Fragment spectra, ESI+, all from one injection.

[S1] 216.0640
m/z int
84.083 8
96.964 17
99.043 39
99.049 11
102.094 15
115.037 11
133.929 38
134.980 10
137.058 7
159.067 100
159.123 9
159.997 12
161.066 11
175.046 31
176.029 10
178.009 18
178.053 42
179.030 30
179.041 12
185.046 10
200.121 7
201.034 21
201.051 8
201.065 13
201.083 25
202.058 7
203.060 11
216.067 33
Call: Low-mass fragments fit 159.067 C8H7N4+. Formula: undetermined. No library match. RT 2.7 min.

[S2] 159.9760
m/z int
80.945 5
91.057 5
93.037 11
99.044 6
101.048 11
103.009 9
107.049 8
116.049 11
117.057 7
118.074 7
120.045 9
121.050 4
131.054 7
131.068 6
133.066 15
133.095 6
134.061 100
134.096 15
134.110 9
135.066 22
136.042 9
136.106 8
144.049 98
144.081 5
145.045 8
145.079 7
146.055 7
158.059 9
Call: Formula: undetermined. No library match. RT 2.7 min.

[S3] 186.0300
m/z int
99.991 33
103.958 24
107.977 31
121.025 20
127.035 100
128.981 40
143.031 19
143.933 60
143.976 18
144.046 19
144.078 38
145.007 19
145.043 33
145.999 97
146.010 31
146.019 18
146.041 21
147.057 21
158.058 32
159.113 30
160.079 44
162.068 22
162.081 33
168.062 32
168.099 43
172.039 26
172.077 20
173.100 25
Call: Formula: undetermined. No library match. RT 2.7 min.

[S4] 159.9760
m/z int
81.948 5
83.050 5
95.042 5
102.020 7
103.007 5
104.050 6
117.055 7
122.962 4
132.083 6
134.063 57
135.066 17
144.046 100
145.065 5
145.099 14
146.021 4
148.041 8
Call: Formula: undetermined. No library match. RT 2.8 min.

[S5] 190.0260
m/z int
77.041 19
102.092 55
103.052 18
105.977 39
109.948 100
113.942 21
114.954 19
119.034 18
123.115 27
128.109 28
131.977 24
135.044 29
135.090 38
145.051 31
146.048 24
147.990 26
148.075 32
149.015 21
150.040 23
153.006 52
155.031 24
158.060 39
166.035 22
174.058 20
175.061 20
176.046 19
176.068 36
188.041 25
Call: Formula: undetermined. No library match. RT 2.8 min.

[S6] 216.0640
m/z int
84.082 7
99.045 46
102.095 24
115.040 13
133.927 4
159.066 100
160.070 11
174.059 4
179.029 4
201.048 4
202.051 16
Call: Low-mass fragments fit 159.066 C7H11O4+, 115.040 C5H7O3+. Formula: undetermined. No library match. RT 2.8 min.

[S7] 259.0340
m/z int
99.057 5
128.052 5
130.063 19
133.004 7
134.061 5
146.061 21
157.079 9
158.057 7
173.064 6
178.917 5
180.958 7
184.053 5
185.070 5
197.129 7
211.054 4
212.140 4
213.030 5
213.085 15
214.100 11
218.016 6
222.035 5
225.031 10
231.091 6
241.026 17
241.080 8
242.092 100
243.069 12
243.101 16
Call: Best ion formula, uncertain: C11H12N2NaS2+. Much of the strong signal is not assigned to this ion. RT 2.8 min.

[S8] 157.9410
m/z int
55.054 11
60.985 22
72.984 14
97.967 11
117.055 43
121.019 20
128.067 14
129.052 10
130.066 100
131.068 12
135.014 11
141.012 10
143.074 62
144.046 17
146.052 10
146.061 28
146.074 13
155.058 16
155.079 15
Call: Formula: undetermined. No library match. RT 2.8 min.

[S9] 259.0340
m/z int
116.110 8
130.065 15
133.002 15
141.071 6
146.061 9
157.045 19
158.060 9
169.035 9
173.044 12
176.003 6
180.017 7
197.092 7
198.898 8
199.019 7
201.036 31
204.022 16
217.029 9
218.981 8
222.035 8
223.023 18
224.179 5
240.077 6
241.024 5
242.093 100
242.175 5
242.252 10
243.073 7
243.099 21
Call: Formula: undetermined. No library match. RT 2.8 min.

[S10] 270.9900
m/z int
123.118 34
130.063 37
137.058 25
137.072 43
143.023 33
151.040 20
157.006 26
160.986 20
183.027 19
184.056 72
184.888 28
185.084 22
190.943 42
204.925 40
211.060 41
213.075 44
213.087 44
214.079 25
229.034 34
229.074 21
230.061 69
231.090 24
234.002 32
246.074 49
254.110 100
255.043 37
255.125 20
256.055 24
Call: Formula: undetermined. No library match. RT 2.8 min.

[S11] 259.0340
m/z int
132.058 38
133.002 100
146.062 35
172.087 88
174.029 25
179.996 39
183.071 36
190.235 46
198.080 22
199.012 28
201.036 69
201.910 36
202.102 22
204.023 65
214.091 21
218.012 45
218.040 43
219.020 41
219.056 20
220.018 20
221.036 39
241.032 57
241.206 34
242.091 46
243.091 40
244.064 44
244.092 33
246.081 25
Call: Mass differences fit C2H4O2 to 199.012. Formula: undetermined. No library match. RT 2.8 min.

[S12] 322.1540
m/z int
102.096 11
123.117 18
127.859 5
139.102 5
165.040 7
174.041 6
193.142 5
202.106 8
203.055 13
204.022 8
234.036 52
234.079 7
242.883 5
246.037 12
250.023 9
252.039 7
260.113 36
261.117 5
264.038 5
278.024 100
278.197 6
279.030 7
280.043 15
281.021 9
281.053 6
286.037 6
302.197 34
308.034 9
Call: Low-mass fragments fit 123.117 C9H15+. Formula: undetermined. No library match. RT 2.9 min.

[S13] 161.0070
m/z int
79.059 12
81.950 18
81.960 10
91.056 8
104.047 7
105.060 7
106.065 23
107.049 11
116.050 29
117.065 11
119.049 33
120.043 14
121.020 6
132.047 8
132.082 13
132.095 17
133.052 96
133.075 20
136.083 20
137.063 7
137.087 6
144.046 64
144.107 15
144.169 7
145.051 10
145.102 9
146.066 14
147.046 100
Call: Formula: undetermined. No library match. RT 2.9 min.

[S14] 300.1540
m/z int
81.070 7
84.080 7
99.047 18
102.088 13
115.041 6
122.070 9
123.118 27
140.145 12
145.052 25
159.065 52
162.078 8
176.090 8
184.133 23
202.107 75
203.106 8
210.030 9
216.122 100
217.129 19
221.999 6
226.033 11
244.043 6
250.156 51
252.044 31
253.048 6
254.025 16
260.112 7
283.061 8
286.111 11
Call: Low-mass fragments fit 84.080 C5H10N+, 81.070 C6H9+. Formula: undetermined. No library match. RT 2.9 min.

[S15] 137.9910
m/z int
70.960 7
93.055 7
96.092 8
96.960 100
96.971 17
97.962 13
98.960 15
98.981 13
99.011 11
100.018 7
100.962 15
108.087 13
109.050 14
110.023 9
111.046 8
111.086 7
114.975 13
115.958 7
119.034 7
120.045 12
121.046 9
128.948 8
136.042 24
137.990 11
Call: Formula: undetermined. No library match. RT 2.9 min.

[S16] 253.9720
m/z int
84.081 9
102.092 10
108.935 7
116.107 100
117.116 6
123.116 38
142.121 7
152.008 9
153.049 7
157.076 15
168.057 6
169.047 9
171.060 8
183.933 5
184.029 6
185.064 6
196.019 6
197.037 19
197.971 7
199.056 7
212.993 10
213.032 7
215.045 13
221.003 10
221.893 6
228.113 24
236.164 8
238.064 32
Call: Formula: undetermined. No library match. RT 2.9 min.

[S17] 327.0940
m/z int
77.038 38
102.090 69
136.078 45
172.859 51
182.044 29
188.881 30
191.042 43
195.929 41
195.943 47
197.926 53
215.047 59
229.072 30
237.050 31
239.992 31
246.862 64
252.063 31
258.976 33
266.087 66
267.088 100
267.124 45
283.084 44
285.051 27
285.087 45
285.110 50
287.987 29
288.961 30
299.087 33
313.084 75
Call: Mass differences fit C2H5NO2 to 252.063. Low-mass fragments fit 77.038 C6H5+. Formula: undetermined. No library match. RT 2.9 min.

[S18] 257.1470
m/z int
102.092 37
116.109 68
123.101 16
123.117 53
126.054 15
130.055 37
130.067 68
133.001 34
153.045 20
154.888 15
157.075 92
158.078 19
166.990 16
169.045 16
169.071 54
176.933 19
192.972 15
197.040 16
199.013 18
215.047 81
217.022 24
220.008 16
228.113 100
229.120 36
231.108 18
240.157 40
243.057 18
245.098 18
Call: Low-mass fragments fit 102.092 C5H12NO+. Formula: undetermined. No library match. RT 2.9 min.

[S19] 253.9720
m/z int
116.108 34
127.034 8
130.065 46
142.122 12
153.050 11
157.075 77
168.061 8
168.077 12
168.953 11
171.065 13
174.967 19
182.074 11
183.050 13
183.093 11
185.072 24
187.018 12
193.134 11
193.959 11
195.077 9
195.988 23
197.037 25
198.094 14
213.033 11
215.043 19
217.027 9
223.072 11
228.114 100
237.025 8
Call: Formula: undetermined. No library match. RT 2.9 min.

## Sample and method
Sample origin: Lecanicillium psalliotae
Instrument: Xevo TQ MS
Run details: medium: brown rice; strain: H35
Study: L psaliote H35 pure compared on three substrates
Keywords: Hyperparasite fungi
